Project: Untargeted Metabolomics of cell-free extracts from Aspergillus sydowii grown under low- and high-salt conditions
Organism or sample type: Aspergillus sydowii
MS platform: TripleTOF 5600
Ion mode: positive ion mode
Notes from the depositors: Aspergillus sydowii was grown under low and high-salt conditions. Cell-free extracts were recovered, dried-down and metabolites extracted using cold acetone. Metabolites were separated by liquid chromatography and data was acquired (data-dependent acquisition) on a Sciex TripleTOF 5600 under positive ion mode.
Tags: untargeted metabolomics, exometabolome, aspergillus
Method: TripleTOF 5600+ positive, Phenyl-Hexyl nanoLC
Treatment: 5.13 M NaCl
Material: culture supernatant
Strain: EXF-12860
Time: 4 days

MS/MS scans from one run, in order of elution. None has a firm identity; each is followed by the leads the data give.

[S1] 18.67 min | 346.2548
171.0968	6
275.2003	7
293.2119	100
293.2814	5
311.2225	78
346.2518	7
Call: A weak lead: FA 18:2;O3, C18H32O5, [M+NH4]+. This scan alone may not settle the call.
Assigned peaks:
- 275.2003 C18H27O2+ (loss of H9NO3)
- 293.2119 C18H29O3+ (loss of 2 H2O + NH3)
- 311.2225 C18H31O4+ (loss of H2O + NH3)

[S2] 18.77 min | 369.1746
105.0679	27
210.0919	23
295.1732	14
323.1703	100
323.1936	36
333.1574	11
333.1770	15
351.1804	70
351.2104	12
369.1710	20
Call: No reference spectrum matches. Formula: undetermined. Precursor loses 2 H2O to 333.1574, CH2O2 to 323.1703.

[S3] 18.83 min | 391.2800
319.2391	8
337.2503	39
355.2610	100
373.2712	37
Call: Tentatively 3a,7k-chenodeoxy-cholic-acid, CC(CCC(=O)O)C1CCC2C3C(=O)CC4CC(O)CCC4(C)C3CCC12C (C24H38O4, [M+H]+).
Structure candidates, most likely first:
- 3a,7k-chenodeoxy-cholic-acid, CC(CCC(=O)O)C1CCC2C3C(=O)CC4CC(O)CCC4(C)C3CCC12C as [M+H]+, p=50%
- 3alpha,12beta-Dihydroxy-5beta-chol-9(11)-en-24-oic Acid, CC(CCC(=O)O)C1CCC2C3CCC4CC(O)CCC4(C)C3=CC(O)C12C as [M+H]+, p=20%
- 7-Ketoisodeoxycholic acid, CC(CCC(=O)O)C1CCC2C3C(=O)CC4CCCCC4(C)C3CC(O)C12C as [M+H]+, p=10%
- 3beta-Hydroxy-11-oxo-5beta-cholan-24-oic Acid, CC(CCC(=O)O)C1CCC2C3CCC4CC(O)CCC4(C)C3C(=O)CC12C as [M+H]+, p=7%
- cholic acid, CC(CCC(=O)O)C1CCC2C3C(O)CC4CC(O)CCC4(C)C3CC(O)C12C as [M+H-H2O]+, p=4%
- none of these, p=9%
Assigned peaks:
- 337.2503 C24H33O+ (loss of 3 H2O)
- 355.2610 C24H35O2+ (loss of 2 H2O)
- 373.2712 C24H37O3+ (loss of H2O)

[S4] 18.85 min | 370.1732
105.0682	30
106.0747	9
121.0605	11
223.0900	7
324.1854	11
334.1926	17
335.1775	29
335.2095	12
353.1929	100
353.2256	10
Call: Tentative composition C20H24N3O4+. Some main peaks are unassigned, so the spectrum may be mixed.

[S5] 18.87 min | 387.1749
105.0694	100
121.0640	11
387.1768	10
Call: Tentatively Cc1ccc(C2OC3COC(c4ccc(C)cc4)OC3C(C(O)CO)O2)cc1 (C22H26O6, [M+H]+).
Structure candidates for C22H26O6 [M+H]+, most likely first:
- Cc1ccc(C2OC3COC(c4ccc(C)cc4)OC3C(C(O)CO)O2)cc1, p=50%
- Cc1ccc(C2OCC(C3OC(c4ccc(C)cc4)OC3C(O)CO)O2)cc1, p=5%
- Cc1ccc(C2OCC(C(O)C(O)C3COC(c4ccc(C)cc4)O3)O2)cc1, p=4%
- none of these, p=41%
Assigned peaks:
- 105.0694 C8H9+
- 121.0640 C8H9O+
- 387.1768 precursor

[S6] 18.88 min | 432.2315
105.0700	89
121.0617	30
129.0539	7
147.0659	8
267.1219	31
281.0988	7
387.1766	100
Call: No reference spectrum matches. Formula candidates: C22H35NNaO6+ (score 0.10, explains 88%); C19H34N3O8+ (score 0.10, explains 83%). Precursor loses C2H7N to 387.1766. Fragments with one fitting formula: 105.0700 C8H9+.

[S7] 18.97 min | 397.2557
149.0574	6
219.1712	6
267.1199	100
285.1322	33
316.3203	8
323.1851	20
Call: Tentative composition C22H37O6+. This scan alone may not settle the call. Some main peaks are unassigned, so the spectrum may be mixed.

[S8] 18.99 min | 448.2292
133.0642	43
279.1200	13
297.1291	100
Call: The ion is C24H34NO7+. This scan alone may not settle the call. Some main peaks are unassigned, so the spectrum may be mixed.
